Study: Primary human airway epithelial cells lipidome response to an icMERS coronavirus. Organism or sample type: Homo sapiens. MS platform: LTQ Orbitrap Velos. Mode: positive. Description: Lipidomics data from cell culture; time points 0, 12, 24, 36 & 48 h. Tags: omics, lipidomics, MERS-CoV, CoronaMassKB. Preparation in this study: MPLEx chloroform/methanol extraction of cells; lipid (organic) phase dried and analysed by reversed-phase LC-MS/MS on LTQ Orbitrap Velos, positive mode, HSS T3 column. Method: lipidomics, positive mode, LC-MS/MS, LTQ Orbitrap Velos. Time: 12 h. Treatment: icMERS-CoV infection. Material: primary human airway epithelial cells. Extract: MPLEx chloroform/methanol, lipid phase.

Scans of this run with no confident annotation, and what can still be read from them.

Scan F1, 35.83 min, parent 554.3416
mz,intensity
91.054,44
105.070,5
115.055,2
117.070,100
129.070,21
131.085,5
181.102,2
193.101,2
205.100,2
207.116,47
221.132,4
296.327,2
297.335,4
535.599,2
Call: Small ions: 129.070 C10H9+, 117.070 C9H9+, 105.070 C8H9+, 91.054 C7H7+. Formula candidates: C26H53NO9P+ (89% of fragment height). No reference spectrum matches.

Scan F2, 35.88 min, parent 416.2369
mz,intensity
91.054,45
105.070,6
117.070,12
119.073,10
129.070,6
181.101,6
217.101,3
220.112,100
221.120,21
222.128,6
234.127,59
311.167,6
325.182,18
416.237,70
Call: Formula candidates: C31H30N+ (97% of fragment height). Top candidate: [M+H]+ of C31H29N. If C31H30N+: fragments: 234.127 C17H16N+, 222.128 C16H16N+, 220.112 C16H14N+, 181.101 C14H13+, 129.070 C10H9+, 117.070 C9H9+, 105.070 C8H9+, 91.054 C7H7+. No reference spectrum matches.

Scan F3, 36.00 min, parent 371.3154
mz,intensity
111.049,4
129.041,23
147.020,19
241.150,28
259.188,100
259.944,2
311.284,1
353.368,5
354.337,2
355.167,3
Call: Composition C22H43O4+; not identified further. A better scan would help confirm this. Some main peaks are unassigned, so the spectrum may be mixed.

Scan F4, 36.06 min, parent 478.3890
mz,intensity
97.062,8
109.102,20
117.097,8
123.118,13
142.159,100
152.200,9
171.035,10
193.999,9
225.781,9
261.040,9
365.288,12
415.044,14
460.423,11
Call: Tentative composition C29H52NO4+.
Assigned peaks: m/z 109.102 C8H13+; m/z 123.118 C9H15+; m/z 142.159 C9H20N+

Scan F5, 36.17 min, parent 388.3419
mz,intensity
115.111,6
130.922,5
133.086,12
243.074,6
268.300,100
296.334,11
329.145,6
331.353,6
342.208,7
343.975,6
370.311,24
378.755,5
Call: Tentative composition C22H46NO4+. A better scan would help confirm this.
Structure candidates for C22H42O4 [M+NH4]+, most likely first: Di(2-ethylhexyl) adipate, CCCCC(CC)COC(=O)CCCCC(=O)OCC(CC)CCCC, p=0.08; Dioctyl adipate, CCCCCCCCOC(=O)CCCCC(=O)OCCCCCCCC, p=0.03; none of these, p=0.89
Assigned peaks: m/z 115.111 C7H15O+; m/z 268.300 C18H38N+

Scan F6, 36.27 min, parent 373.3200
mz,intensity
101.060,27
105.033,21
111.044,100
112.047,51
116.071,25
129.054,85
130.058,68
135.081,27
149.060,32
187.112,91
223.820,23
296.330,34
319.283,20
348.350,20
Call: Small ions: 135.081 C9H11O+, 116.071 C5H10NO2+, 101.060 C5H9O2+. No formula scored well. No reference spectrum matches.

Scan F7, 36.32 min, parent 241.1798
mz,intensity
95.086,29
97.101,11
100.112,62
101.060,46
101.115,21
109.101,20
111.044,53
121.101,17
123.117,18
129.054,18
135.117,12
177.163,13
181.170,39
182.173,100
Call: Tentative composition C14H25O3+. This ion alone may not settle the call.
Assigned peaks: m/z 95.086 C7H11+; m/z 97.101 C7H13+; m/z 101.060 C5H9O2+; m/z 109.101 C8H13+; m/z 111.044 C6H7O2+; m/z 121.101 C9H13+; m/z 123.117 C9H15+; m/z 129.054 C6H9O3+; m/z 135.117 C10H15+; m/z 177.163 C13H21+

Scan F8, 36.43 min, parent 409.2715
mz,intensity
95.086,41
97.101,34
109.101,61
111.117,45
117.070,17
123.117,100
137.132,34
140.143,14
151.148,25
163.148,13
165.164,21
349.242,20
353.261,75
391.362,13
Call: Small ions: 165.164 C12H21+, 163.148 C12H19+, 151.148 C11H19+, 140.143 C9H18N+, 137.132 C10H17+, 123.117 C9H15+, 117.070 C9H9+, 111.117 C8H15+, 109.101 C8H13+, 97.101 C7H13+, 95.086 C7H11+. No formula scored well. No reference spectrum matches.

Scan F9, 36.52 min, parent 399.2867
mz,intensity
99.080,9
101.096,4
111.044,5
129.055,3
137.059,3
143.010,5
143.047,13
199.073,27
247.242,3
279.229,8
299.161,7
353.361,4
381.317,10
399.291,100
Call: No formula scored well. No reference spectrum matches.

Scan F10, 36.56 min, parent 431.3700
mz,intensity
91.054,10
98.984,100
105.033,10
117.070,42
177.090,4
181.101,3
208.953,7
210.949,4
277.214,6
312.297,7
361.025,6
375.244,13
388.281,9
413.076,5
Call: Small ions: 117.070 C9H9+, 91.054 C7H7+. No formula scored well. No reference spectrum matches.

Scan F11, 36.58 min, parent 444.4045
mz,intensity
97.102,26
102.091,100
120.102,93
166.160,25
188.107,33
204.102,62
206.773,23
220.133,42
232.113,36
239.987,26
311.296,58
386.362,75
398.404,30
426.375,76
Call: Composition C26H54NO4+; not identified further.

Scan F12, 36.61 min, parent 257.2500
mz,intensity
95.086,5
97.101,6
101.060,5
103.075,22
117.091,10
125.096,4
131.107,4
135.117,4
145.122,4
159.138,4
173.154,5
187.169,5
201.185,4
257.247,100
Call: Tentative composition C16H33O2+.
Structure candidates for C16H32O2 [M+H]+, most likely first: Methyl pentadecanoate, CCCCCCCCCCCCCCC(=O)OC, p=0.18; none of these, p=0.82
Assigned peaks: m/z 95.086 C7H11+; m/z 97.101 C7H13+; m/z 101.060 C5H9O2+; m/z 103.075 C5H11O2+; m/z 117.091 C6H13O2+; m/z 125.096 C8H13O+; m/z 131.107 C7H15O2+; m/z 135.117 C10H15+; m/z 145.122 C8H17O2+; m/z 159.138 C9H19O2+; m/z 173.154 C10H21O2+; m/z 187.169 C11H23O2+; m/z 201.185 C12H25O2+; m/z 257.247 C16H33O2+ precursor

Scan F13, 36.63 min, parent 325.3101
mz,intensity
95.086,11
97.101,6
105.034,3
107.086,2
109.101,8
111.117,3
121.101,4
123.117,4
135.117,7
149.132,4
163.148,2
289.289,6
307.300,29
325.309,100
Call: C21H41O2+; most likely C21H40O2 as [M+H]+. No structure assigned. Class: Fatty Acyls.
Assigned peaks: m/z 95.086 C7H11+; m/z 97.101 C7H13+; m/z 107.086 C8H11+; m/z 109.101 C8H13+; m/z 111.117 C8H15+; m/z 121.101 C9H13+; m/z 123.117 C9H15+; m/z 135.117 C10H15+; m/z 149.132 C11H17+; m/z 163.148 C12H19+; m/z 289.289 C21H37+; m/z 307.300 C21H39O+; m/z 325.309 C21H41O2+ precursor

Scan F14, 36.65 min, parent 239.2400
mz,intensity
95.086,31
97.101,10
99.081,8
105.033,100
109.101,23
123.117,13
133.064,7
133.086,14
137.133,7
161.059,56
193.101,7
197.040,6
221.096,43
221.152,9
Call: No formula scored well. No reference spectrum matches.

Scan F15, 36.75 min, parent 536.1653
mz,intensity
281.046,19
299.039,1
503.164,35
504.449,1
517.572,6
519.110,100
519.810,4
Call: Likely siloxane background ion. A better scan would help confirm this.

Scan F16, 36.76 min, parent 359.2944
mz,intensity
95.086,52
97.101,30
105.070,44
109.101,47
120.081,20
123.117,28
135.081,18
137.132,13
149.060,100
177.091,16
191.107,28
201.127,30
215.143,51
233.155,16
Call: Formula candidates: C24H39O2+ (92% of fragment height). If C24H39O2+: assigned ions: 233.155 C15H21O2+, 215.143 C15H19O+, 201.127 C14H17O+, 191.107 C12H15O2+, 177.091 C11H13O2+, 149.060 C9H9O2+, 137.132 C10H17+, 135.081 C9H11O+, 123.117 C9H15+, 109.101 C8H13+, 105.070 C8H9+, 97.101 C7H13+, 95.086 C7H11+. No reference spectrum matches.

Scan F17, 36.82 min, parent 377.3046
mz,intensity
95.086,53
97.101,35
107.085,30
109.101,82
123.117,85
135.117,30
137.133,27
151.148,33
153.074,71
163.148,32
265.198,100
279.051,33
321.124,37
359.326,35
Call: Composition C24H41O3+; not identified further.
Assigned peaks: m/z 95.086 C7H11+; m/z 97.101 C7H13+; m/z 107.085 C8H11+; m/z 109.101 C8H13+; m/z 123.117 C9H15+; m/z 135.117 C10H15+; m/z 137.133 C10H17+; m/z 151.148 C11H19+; m/z 163.148 C12H19+

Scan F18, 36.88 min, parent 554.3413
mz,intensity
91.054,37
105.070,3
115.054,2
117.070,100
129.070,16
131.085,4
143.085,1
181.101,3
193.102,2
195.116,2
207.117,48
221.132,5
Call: Small ions: 129.070 C10H9+, 117.070 C9H9+, 91.054 C7H7+. Formula candidates: C40H44NO+ (100% of fragment height); C26H53NO9P+ (100% of fragment height). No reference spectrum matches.

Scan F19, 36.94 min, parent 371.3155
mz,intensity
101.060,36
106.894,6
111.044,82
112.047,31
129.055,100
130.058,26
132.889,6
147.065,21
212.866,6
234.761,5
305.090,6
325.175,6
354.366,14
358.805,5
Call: Likely Di(2-ethylhexyl) adipate, CCCCC(CC)COC(=O)CCCCC(=O)OCC(CC)CCCC (C22H42O4, [M+H]+). Class: Fatty Acyls.
Structure candidates for C22H42O4 [M+H]+, most likely first: Di(2-ethylhexyl) adipate, CCCCC(CC)COC(=O)CCCCC(=O)OCC(CC)CCCC, p=0.83; none of these, p=0.17
Assigned peaks: m/z 101.060 C5H9O2+; m/z 111.044 C6H7O2+; m/z 129.055 C6H9O3+; m/z 147.065 C6H11O4+

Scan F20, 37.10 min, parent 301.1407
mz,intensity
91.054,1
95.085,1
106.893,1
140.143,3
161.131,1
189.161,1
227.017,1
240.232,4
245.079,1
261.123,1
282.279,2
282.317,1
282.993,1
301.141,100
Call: Tentative composition C16H22NaO4+.

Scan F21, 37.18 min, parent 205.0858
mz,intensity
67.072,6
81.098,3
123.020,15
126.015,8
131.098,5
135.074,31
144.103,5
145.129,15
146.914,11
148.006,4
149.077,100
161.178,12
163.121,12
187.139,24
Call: Tentative composition C12H13O3+. A better scan would help confirm this. Some main peaks are unassigned, so the spectrum may be mixed.

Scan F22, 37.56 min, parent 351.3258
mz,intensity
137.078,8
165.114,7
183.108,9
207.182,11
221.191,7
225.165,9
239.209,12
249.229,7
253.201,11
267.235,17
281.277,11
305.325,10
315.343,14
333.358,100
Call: Composition C23H43O2+; not identified further. A better scan would help confirm this. Some main peaks are unassigned, so the spectrum may be mixed.

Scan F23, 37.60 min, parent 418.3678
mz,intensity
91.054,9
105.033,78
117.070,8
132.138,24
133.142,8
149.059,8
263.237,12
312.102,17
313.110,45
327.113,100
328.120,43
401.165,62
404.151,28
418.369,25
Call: Small ions: 132.138 C7H18NO+, 117.070 C9H9+, 91.054 C7H7+. No formula scored well. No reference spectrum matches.

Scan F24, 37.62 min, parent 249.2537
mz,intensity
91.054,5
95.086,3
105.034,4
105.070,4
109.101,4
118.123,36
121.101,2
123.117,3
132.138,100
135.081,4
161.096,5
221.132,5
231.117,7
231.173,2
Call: Small ions: 132.138 C7H18NO+, 118.123 C6H16NO+. No formula scored well. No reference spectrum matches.

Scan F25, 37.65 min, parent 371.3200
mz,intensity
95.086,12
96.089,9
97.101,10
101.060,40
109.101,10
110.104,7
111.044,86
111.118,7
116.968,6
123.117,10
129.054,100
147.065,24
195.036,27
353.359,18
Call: Small ions: 123.117 C9H15+, 111.118 C8H15+, 109.101 C8H13+, 97.101 C7H13+, 95.086 C7H11+. No formula scored well. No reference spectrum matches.

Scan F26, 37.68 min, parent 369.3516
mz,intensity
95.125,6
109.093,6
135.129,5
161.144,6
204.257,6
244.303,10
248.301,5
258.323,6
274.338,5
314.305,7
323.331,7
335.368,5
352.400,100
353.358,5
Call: Composition C27H45+; not identified further. A better scan would help confirm this. Some main peaks are unassigned, so the spectrum may be mixed.

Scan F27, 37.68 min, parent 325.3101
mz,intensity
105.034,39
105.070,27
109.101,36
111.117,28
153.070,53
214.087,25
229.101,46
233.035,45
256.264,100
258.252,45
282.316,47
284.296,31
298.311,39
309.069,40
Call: Tentative composition C21H41O2+. The call may need more than this one scan.

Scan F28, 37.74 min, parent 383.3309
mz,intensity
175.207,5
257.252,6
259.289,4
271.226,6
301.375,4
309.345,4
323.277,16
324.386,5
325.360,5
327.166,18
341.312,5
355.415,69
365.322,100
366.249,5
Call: Tentative composition C27H43O+.

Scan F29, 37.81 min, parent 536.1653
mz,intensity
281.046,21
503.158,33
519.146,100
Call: Likely siloxane background ion. A better scan would help confirm this.
